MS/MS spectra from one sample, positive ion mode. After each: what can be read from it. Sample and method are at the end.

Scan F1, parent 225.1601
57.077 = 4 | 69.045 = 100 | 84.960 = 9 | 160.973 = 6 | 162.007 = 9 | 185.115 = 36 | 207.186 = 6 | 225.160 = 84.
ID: Best ion formula, uncertain: C12H21N2O2+. RT 194 s.

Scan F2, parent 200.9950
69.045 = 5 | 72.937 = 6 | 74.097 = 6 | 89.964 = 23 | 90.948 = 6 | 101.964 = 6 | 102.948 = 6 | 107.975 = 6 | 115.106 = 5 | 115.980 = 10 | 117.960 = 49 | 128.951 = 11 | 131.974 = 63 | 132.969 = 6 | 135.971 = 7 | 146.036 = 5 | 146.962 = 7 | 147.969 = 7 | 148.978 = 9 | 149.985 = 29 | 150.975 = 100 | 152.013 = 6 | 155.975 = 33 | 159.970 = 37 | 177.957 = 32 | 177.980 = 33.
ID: Reads as inorganic or metal-containing ion. RT 198 s.

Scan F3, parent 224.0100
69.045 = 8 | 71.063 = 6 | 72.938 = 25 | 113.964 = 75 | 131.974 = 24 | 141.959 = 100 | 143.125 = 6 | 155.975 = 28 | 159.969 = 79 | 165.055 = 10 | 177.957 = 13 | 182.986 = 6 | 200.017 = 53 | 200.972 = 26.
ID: Reads as inorganic or metal-containing ion. RT 218 s.

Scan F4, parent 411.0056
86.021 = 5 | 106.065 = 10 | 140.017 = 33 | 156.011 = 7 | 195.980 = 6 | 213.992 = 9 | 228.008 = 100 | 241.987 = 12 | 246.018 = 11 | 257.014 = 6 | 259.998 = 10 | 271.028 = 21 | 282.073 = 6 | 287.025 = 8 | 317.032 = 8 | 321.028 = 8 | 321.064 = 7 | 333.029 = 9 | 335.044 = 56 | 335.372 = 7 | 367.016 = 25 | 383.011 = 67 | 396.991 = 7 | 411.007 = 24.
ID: Neutral losses: CO to 383.011, CO2 to 367.016. Formula: undetermined. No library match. RT 221 s.

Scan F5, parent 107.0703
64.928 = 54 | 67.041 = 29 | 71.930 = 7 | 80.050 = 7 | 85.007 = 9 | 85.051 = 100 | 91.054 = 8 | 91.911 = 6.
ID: Formula: undetermined. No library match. RT 224 s.

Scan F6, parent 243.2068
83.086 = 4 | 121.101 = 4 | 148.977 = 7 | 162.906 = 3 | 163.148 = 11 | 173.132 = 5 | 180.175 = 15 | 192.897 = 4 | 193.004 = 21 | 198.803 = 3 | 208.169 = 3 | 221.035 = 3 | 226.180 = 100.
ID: Neutral losses: NH3 to 226.180. Fragments: 226.180 C13H24NO2+, 180.175 C12H22N+, 163.148 C12H19+, 83.086 C6H11+. Ion C13H27N2O2+, likely [M+H]+ of C13H26N2O2; structure open. Likely class: Fatty Acyls. RT 226 s.
Chance of each structure for C13H26N2O2 [M+H]+: tridecanediamide, NC(=O)CCCCCCCCCCCC(N)=O, p=39% | not listed, p=61%

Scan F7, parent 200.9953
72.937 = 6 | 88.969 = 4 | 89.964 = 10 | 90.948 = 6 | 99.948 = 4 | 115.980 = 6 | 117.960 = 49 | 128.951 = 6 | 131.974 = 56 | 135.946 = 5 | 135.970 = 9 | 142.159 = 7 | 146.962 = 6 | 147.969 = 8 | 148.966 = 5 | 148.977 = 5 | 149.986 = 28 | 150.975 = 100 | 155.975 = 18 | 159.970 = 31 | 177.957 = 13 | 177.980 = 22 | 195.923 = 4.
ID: Reads as inorganic or metal-containing ion. RT 229 s.

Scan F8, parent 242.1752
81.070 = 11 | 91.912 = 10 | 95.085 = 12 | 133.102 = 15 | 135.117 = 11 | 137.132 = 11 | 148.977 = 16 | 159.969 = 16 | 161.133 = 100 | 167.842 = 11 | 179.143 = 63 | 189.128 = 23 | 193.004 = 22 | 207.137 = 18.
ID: Neutral losses: H2O + NH3 to 207.137. Fragment formulas: 179.143 C12H19O+, 161.133 C12H17+. Ion C13H24NO3+, likely [M+NH4]+ of C13H20O3; structure open. RT 230 s.

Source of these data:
Acquired on: Q Exactive
Preparation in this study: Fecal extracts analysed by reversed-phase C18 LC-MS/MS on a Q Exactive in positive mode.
Run type: standard
Data set: ONR Primary - Rat - fecal
